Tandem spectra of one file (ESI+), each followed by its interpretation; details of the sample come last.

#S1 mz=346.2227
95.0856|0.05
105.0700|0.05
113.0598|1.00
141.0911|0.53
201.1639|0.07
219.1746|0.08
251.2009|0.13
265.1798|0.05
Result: Best ion formula, uncertain: C17H32NO6+. Eluted at 10.3 min.
Assigned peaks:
- 265.1798: C16H25O3+ loss of CH7NO3
- 251.2009: C16H27O2+ loss of CH5NO4
- 219.1746: C15H23O+ loss of C2H9NO5
- 201.1639: C15H21+ loss of C2H11NO6
- 141.0911: C8H13O2+
- 113.0598: C6H9O2+
- 105.0700: C8H9+
- 95.0856: C7H11+

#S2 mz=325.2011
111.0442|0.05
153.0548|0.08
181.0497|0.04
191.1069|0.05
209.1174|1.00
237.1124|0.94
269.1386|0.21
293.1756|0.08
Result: Best ion formula, uncertain: C18H29O5+. Eluted at 10.2 min.
Assigned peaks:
- 293.1756: C17H25O4+ loss of CH4O
- 269.1386: C14H21O5+ loss of C4H8
- 237.1124: C13H17O4+ loss of C5H12O
- 209.1174: C12H17O3+ loss of C6H12O2
- 191.1069: C12H15O2+ loss of C6H14O3
- 181.0497: C9H9O4+ loss of C9H20O
- 153.0548: C8H9O3+ loss of C10H20O2
- 111.0442: C6H7O2+

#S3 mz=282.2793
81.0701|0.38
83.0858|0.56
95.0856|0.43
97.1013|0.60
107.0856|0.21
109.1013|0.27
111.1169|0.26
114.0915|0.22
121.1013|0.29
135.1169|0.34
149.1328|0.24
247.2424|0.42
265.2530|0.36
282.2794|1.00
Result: Tentatively the lipid FA 18:1 amide (C18H35NO, [M+H]+). Eluted at 10.2 min.
Assigned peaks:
- 282.2794: C18H36NO+ (precursor)
- 265.2530: C18H33O+ loss of NH3
- 247.2424: C18H31+ loss of H2O + NH3
- 149.1328: C11H17+ loss of C7H19NO
- 135.1169: C10H15+ loss of C8H21NO
- 121.1013: C9H13+ loss of C9H23NO
- 114.0915: C6H12NO+ loss of C12H24
- 111.1169: C8H15+ loss of C10H21NO
- 109.1013: C8H13+ loss of C10H23NO
- 107.0856: C8H11+ loss of C10H25NO
- 97.1013: C7H13+ loss of C11H23NO
- 95.0856: C7H11+ loss of C11H25NO
- 83.0858: C6H11+ loss of C12H25NO
- 81.0701: C6H9+

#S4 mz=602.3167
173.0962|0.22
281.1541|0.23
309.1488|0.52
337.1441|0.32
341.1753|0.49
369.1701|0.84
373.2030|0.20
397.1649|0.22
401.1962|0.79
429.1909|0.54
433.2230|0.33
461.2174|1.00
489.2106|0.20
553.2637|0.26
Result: No confident match or formula. Eluted at 10.3 min.

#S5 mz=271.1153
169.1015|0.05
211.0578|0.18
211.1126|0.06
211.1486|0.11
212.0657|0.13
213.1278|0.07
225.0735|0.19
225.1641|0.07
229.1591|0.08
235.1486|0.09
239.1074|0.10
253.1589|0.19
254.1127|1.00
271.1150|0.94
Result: Precursor loses C2H6O to 225.0735. Candidate ion formulas, none certain: C17H19OS+ (score 0.46, explains 74%). Eluted at 10.2 min.

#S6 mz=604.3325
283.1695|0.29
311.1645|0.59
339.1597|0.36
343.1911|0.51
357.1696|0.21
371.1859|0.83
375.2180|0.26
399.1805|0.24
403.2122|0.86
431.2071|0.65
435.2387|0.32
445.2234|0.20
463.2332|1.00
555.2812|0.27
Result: Unknown. Eluted at 10.3 min.

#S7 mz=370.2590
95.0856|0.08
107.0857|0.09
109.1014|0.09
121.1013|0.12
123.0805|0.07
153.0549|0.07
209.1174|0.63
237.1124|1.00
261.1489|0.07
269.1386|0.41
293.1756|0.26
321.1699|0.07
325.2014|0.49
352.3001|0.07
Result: Best ion formula, uncertain: C20H36NO5+. Eluted at 10.2 min.
Assigned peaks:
- 325.2014: C18H29O5+ loss of C2H7N
- 293.1756: C17H25O4+ loss of C3H11NO
- 269.1386: C14H21O5+ loss of C6H15N
- 209.1174: C12H17O3+ loss of C8H19NO2
- 153.0549: C8H9O3+
- 123.0805: C8H11O+
- 121.1013: C9H13+
- 109.1014: C8H13+
- 107.0857: C8H11+
- 95.0856: C7H11+

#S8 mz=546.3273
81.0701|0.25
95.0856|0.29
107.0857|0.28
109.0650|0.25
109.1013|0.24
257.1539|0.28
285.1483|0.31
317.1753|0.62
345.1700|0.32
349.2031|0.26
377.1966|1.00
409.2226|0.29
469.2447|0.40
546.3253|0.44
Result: Small ions: 109.1013 C8H13+, 109.0650 C7H9O+, 107.0857 C8H11+, 95.0856 C7H11+, 81.0701 C6H9+. Eluted at 10.3 min.

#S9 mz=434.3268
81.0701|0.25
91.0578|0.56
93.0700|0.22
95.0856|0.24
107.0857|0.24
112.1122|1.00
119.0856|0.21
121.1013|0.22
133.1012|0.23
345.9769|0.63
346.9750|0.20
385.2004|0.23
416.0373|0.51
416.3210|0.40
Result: Small ions: 133.1012 C10H13+, 121.1013 C9H13+, 119.0856 C9H11+, 112.1122 C7H14N+, 107.0857 C8H11+, 95.0856 C7H11+, 93.0700 C7H9+, 81.0701 C6H9+. Eluted at 10.2 min.

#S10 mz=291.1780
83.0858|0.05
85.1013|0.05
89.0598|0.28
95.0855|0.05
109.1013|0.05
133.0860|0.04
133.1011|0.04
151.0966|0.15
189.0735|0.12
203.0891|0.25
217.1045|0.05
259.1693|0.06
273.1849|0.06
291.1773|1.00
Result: Best ion formula, uncertain: C18H27OS+. A better scan would help confirm this. Eluted at 10.4 min.
Assigned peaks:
- 291.1773: C18H27OS+ (precursor)
- 217.1045: C14H17S+ loss of C4H10O
- 203.0891: C13H15S+ loss of C5H12O
- 189.0735: C12H13S+ loss of C6H14O
- 133.1011: C10H13+ loss of C8H14OS
- 109.1013: C8H13+ loss of C10H14OS
- 95.0855: C7H11+ loss of C11H16OS
- 85.1013: C6H13+
- 83.0858: C6H11+

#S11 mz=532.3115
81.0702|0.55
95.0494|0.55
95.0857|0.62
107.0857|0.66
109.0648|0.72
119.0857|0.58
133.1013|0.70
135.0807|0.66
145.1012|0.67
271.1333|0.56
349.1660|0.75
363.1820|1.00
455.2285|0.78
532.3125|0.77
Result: Ion C26H46NO10+, likely [M+NH4]+ of C26H42O10; structure open. A better scan would help confirm this. Eluted at 10.1 min.
Assigned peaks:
- 532.3125: C26H46NO10+ (precursor)
- 455.2285: C23H35O9+ loss of C3H11NO
- 271.1333: C17H19O3+
- 145.1012: C11H13+
- 135.0807: C9H11O+
- 133.1013: C10H13+
- 119.0857: C9H11+
- 109.0648: C7H9O+
- 107.0857: C8H11+
- 95.0857: C7H11+
- 95.0494: C6H7O+
- 81.0702: C6H9+

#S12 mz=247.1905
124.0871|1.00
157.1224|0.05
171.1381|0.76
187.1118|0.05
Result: Ion C13H27O4+, likely [M+H]+ of C13H26O4; structure open. Eluted at 10.1 min.

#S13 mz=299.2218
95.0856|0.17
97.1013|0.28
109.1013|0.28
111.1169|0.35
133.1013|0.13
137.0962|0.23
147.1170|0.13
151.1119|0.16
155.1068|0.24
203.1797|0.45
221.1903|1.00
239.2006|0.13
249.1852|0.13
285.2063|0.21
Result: Tentatively the lipid FA 16:2;O2 methyl ester (C17H30O4, [M+H]+). Eluted at 10.3 min.
Assigned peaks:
- 285.2063: C16H29O4+ loss of CH2
- 249.1852: C16H25O2+ loss of CH6O2
- 239.2006: C15H27O2+ loss of C2H4O2
- 221.1903: C15H25O+ loss of C2H6O3
- 203.1797: C15H23+ loss of C2H8O4
- 155.1068: C9H15O2+ loss of C8H16O2
- 151.1119: C10H15O+ loss of C7H16O3
- 147.1170: C11H15+ loss of C6H16O4
- 137.0962: C9H13O+ loss of C8H18O3
- 133.1013: C10H13+ loss of C7H18O4
- 111.1169: C8H15+ loss of C9H16O4
- 109.1013: C8H13+ loss of C9H18O4
- 97.1013: C7H13+
- 95.0856: C7H11+

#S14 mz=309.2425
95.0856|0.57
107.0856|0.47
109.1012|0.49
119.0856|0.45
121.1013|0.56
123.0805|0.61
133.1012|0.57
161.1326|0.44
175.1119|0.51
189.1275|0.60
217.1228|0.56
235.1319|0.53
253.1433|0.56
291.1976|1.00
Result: Best ion formula, uncertain: C19H33O3+. Eluted at 10.2 min.
Assigned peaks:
- 161.1326: C12H17+ loss of C7H16O3
- 133.1012: C10H13+ loss of C9H20O3
- 123.0805: C8H11O+ loss of C11H22O2
- 121.1013: C9H13+ loss of C10H20O3
- 119.0856: C9H11+ loss of C10H22O3
- 109.1012: C8H13+
- 107.0856: C8H11+
- 95.0856: C7H11+

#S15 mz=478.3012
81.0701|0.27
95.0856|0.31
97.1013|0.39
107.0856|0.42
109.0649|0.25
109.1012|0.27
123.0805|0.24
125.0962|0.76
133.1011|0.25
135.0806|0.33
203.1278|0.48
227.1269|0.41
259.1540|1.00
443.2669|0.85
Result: Best ion formula, uncertain: C23H44NO9+. Eluted at 10.1 min.
Assigned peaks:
- 259.1540: C13H23O5+
- 203.1278: C10H19O4+
- 135.0806: C9H11O+
- 133.1011: C10H13+
- 125.0962: C8H13O+
- 123.0805: C8H11O+
- 109.1012: C8H13+
- 109.0649: C7H9O+
- 107.0856: C8H11+
- 97.1013: C7H13+
- 95.0856: C7H11+
- 81.0701: C6H9+

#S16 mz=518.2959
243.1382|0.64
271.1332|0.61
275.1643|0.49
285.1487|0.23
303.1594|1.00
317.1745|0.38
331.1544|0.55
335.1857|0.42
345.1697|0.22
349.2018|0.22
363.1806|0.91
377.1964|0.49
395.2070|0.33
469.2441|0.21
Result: Best ion formula, uncertain: C25H44NO10+. Some main peaks are unassigned, so the spectrum may be mixed. Eluted at 10.4 min.

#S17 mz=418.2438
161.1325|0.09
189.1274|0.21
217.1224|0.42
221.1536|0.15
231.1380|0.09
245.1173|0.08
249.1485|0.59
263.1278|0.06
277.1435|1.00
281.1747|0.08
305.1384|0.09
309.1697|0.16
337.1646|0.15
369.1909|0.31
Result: Ion C20H36NO8+, likely [M+NH4]+ of C20H32O8; structure open. Some main peaks are unassigned, so the spectrum may be mixed. Eluted at 10.0 min.

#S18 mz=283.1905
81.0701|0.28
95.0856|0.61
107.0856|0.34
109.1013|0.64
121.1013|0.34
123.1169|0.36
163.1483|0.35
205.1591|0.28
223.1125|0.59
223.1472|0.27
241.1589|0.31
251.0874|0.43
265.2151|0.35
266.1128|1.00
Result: Ion C16H27O4+, likely [M+H]+ of C16H26O4; structure open. Eluted at 10.2 min.
Assigned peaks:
- 205.1591: C14H21O+ loss of C2H6O3
- 163.1483: C12H19+ loss of C4H8O4
- 123.1169: C9H15+ loss of C7H12O4
- 121.1013: C9H13+ loss of C7H14O4
- 109.1013: C8H13+ loss of C8H14O4
- 107.0856: C8H11+ loss of C8H16O4
- 95.0856: C7H11+ loss of C9H16O4
- 81.0701: C6H9+

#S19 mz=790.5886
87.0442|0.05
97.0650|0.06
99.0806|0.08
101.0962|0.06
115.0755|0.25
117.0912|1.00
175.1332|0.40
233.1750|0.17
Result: [M+NH4]+ of C39H80O14, probably CC(O)COC(C)COC(C)COC(C)COC(C)COC(C)COC(C)COC(C)COC(C)COC(C)COC(C)COC(C)COC(C)CO. Class: Organooxygen compounds. Eluted at 10.2 min.
Assigned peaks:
- 233.1750: C12H25O4+
- 175.1332: C9H19O3+
- 117.0912: C6H13O2+
- 115.0755: C6H11O2+
- 101.0962: C6H13O+
- 99.0806: C6H11O+
- 97.0650: C6H9O+
- 87.0442: C4H7O2+
Candidates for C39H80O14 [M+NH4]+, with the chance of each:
- CC(O)COC(C)COC(C)COC(C)COC(C)COC(C)COC(C)COC(C)COC(C)COC(C)COC(C)COC(C)COC(C)CO, p=0.75
- something else, p=0.25

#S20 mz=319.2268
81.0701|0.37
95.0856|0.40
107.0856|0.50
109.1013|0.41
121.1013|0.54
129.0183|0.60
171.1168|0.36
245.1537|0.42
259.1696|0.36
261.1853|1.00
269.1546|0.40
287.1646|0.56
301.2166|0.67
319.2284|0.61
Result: Ion C20H31O3+, likely [M+H]+ of C20H30O3; structure open. Eluted at 10.0 min.
Assigned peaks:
- 319.2284: C20H31O3+ (precursor)
- 301.2166: C20H29O2+ loss of H2O
- 261.1853: C17H25O2+ loss of C3H6O
- 259.1696: C17H23O2+ loss of C3H8O
- 245.1537: C16H21O2+ loss of C4H10O
- 171.1168: C13H15+ loss of C7H16O3
- 121.1013: C9H13+ loss of C11H18O3
- 109.1013: C8H13+
- 107.0856: C8H11+
- 95.0856: C7H11+
- 81.0701: C6H9+

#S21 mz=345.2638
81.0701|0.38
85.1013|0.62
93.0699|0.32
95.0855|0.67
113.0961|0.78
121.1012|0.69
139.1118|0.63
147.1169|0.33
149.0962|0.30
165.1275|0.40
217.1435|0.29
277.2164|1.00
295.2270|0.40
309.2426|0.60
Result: Tentatively the lipid FA 18:1;O3 methyl ester (C19H36O5, [M+H]+). Eluted at 10.2 min.
Assigned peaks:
- 309.2426: C19H33O3+ loss of 2 H2O
- 295.2270: C18H31O3+ loss of CH6O2
- 277.2164: C18H29O2+ loss of CH8O3
- 217.1435: C11H21O4+ loss of C8H16O
- 165.1275: C11H17O+ loss of C8H20O4
- 149.0962: C10H13O+ loss of C9H24O4
- 147.1169: C11H15+ loss of C8H22O5
- 139.1118: C9H15O+
- 121.1012: C9H13+
- 113.0961: C7H13O+
- 95.0855: C7H11+
- 93.0699: C7H9+
- 85.1013: C6H13+
- 81.0701: C6H9+

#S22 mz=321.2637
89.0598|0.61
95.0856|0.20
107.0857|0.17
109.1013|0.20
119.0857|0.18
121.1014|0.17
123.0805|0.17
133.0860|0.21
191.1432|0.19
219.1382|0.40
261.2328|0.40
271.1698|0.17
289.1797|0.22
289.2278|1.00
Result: Ion C17H37O5+, likely [M+H]+ of C17H36O5; structure open. Class: Organooxygen compounds. Eluted at 10.1 min.
Assigned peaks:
- 123.0805: C8H11O+ loss of C9H26O4
- 121.1014: C9H13+
- 119.0857: C9H11+
- 109.1013: C8H13+
- 107.0857: C8H11+
- 95.0856: C7H11+

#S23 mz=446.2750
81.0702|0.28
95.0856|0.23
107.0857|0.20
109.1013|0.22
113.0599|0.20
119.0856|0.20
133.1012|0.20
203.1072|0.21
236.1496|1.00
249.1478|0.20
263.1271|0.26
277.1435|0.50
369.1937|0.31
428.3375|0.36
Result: Composition C22H40NO8+; not identified further. A better scan would help confirm this. Eluted at 10.1 min.
Assigned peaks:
- 236.1496: C10H22NO5+
- 203.1072: C13H15O2+
- 133.1012: C10H13+
- 119.0856: C9H11+
- 113.0599: C6H9O2+
- 109.1013: C8H13+
- 107.0857: C8H11+
- 95.0856: C7H11+
- 81.0702: C6H9+

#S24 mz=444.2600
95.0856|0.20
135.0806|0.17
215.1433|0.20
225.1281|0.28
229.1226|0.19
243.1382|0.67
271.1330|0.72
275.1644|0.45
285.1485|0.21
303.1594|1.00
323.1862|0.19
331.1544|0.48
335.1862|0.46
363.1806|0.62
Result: Ion C22H38NO8+, likely [M+NH4]+ of C22H34O8; structure open. Eluted at 10.2 min.
Assigned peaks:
- 363.1806: C20H27O6+ loss of C2H11NO2
- 335.1862: C19H27O5+ loss of C3H11NO3
- 331.1544: C19H23O5+ loss of C3H15NO3
- 323.1862: C18H27O5+ loss of C4H11NO3
- 243.1382: C16H19O2+
- 229.1226: C15H17O2+
- 225.1281: C16H17O+
- 215.1433: C15H19O+
- 135.0806: C9H11O+
- 95.0856: C7H11+

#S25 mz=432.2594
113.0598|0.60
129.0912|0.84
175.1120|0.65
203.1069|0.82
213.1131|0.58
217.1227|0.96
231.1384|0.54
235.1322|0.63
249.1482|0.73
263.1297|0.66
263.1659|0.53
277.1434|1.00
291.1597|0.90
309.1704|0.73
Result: Ion C21H38NO8+, likely [M+NH4]+ of C21H34O8; structure open. A better scan would help confirm this. Eluted at 10.3 min.
Assigned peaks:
- 235.1322: C14H19O3+ loss of C7H19NO5
- 231.1384: C15H19O2+
- 217.1227: C14H17O2+
- 213.1131: C11H17O4+
- 203.1069: C13H15O2+
- 175.1120: C12H15O+
- 129.0912: C7H13O2+
- 113.0598: C6H9O2+

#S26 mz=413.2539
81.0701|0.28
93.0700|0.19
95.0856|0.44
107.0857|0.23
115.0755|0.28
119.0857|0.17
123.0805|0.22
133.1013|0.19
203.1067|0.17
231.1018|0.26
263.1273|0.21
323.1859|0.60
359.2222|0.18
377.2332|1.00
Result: Ion C22H37O7+, likely [M+H]+ of C22H36O7; structure open. Eluted at 10.3 min.
Assigned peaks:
- 377.2332: C22H33O5+ loss of 2 H2O
- 359.2222: C22H31O4+ loss of 3 H2O
- 323.1859: C18H27O5+ loss of C4H10O2
- 203.1067: C13H15O2+
- 133.1013: C10H13+
- 123.0805: C8H11O+
- 119.0857: C9H11+
- 115.0755: C6H11O2+
- 107.0857: C8H11+
- 95.0856: C7H11+
- 93.0700: C7H9+
- 81.0701: C6H9+

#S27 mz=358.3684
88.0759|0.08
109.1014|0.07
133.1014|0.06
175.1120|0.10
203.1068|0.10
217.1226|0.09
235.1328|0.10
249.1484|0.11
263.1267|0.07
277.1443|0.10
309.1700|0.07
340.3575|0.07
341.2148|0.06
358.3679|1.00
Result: Composition C22H48NO2+; not identified further. A better scan would help confirm this. Eluted at 10.3 min.

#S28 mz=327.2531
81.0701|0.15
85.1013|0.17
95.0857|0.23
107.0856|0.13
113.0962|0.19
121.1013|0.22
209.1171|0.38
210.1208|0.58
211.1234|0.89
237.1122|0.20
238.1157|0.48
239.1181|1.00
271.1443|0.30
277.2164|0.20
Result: Ion C19H35O4+, likely [M+H]+ of C19H34O4; structure open. Some main peaks are unassigned, so the spectrum may be mixed. Eluted at 10.2 min.

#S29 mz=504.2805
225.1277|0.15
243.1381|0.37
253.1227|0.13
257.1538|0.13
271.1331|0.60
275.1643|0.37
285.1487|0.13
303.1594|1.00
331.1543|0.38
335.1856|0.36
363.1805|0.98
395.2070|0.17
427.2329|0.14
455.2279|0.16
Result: Best ion formula, uncertain: C24H42NO10+. This ion alone may not settle the call. Some main peaks are unassigned, so the spectrum may be mixed. Eluted at 10.0 min.

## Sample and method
Source given for the study: environmental samples
Instrument: Q Exactive
Study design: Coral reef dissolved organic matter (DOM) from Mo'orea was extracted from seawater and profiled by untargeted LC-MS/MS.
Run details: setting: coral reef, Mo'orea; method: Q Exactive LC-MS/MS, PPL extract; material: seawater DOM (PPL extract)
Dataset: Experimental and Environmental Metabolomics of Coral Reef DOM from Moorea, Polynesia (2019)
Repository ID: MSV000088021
